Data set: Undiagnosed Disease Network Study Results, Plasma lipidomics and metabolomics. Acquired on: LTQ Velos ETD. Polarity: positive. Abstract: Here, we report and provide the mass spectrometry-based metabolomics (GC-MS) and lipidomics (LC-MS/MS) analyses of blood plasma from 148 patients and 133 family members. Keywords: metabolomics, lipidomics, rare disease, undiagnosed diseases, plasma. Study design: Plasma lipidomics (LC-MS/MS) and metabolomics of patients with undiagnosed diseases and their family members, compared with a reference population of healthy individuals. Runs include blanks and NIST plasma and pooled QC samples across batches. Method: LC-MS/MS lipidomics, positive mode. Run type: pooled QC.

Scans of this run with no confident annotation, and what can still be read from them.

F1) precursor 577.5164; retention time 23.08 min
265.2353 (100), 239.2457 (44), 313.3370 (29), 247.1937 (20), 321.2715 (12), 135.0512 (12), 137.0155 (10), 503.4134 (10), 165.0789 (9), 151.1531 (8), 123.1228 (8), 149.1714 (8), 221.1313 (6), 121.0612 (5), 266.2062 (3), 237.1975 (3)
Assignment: Composition C37H69O4+; not identified further. A better scan would help confirm this. Some main peaks are unassigned, so the spectrum may be mixed.

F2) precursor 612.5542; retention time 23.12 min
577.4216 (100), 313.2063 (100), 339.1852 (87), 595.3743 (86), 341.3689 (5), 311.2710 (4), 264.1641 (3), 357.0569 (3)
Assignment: Best ion formula, uncertain: C37H74NO5+. A better scan would help confirm this. Some main peaks are unassigned, so the spectrum may be mixed.

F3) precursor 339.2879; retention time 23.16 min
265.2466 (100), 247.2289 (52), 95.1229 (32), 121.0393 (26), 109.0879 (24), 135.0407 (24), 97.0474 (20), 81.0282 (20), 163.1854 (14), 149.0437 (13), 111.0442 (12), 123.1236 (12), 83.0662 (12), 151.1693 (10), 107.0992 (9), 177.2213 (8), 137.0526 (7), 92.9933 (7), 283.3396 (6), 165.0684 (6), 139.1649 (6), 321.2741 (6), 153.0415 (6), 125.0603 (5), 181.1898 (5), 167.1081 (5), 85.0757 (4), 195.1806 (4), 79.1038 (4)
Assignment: Composition C21H39O3+; not identified further. A better scan would help confirm this. Some main peaks are unassigned, so the spectrum may be mixed.

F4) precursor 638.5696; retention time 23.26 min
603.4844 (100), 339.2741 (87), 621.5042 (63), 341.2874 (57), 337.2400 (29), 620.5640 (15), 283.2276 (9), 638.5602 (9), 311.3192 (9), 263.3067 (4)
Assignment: Best ion formula, uncertain: C39H76NO5+. A better scan would help confirm this. Some main peaks are unassigned, so the spectrum may be mixed.

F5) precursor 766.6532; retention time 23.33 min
586.5342 (100, C39H70O3+•), 264.2307 (71, C17H30NO+), 604.5427 (29, C39H72O4+•), 588.5607 (16, C43H72+•), 574.5474 (4), 641.5927 (3), 236.1941 (3)
Assignment: Probably HexCer 40:1;O2, C46H89NO8, as [M+H-H2O]+. A better scan would help confirm this. Estimated probability 0.74.

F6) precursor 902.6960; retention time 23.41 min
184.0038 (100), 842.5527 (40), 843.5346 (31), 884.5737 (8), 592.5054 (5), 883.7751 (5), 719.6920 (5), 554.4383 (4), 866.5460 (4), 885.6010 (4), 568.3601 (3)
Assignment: Best ion formula, uncertain: C54H97NO7P+. A better scan would help confirm this.

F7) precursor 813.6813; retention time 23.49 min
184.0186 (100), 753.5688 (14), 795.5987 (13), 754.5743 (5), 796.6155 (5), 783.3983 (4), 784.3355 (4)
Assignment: Best ion formula, uncertain: C47H94N2O6P+. A better scan would help confirm this.

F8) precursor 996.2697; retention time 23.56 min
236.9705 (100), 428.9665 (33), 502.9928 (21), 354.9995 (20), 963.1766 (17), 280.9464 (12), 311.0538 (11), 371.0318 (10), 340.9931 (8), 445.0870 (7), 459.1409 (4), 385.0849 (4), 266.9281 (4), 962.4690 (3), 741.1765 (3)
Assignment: Reads as siloxane background ion. A better scan would help confirm this. Estimated probability 0.93.

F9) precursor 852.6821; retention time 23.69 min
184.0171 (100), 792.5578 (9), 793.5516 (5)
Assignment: Best ion formula, uncertain: C50H95NO7P+. A better scan would help confirm this.

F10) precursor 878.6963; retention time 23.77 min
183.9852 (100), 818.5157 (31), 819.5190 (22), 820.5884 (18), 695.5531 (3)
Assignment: Best ion formula, uncertain: C52H97NO7P+. A better scan would help confirm this. Some main peaks are unassigned, so the spectrum may be mixed.

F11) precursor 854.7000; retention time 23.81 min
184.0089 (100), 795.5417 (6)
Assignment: Best ion formula, uncertain: C50H97NO7P+. A better scan would help confirm this.

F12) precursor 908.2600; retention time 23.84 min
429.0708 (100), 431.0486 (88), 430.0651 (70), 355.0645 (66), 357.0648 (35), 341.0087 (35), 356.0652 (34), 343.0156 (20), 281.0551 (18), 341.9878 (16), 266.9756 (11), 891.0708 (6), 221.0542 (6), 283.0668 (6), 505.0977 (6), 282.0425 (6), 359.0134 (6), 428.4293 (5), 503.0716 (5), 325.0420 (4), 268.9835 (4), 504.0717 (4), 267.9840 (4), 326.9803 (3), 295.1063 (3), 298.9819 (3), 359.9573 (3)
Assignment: Reads as siloxane background ion. A better scan would help confirm this. Estimated probability 0.93.

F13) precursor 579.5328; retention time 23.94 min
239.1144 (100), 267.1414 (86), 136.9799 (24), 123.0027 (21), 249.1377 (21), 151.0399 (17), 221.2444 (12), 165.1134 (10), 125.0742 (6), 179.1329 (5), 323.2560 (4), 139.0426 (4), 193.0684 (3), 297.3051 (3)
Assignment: Composition C37H71O4+; not identified further. A better scan would help confirm this.

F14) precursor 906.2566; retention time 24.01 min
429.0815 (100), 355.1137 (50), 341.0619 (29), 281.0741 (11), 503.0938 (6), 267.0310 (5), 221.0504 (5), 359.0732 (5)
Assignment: Reads as siloxane background ion. A better scan would help confirm this. Estimated probability 0.93.

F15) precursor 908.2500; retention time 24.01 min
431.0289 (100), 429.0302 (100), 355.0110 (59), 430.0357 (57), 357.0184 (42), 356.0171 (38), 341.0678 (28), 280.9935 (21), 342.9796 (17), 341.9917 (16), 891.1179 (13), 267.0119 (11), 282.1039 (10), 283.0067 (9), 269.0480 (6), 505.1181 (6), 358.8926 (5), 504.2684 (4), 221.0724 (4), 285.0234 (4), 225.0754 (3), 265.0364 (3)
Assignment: Reads as siloxane background ion. A better scan would help confirm this. Estimated probability 0.93.
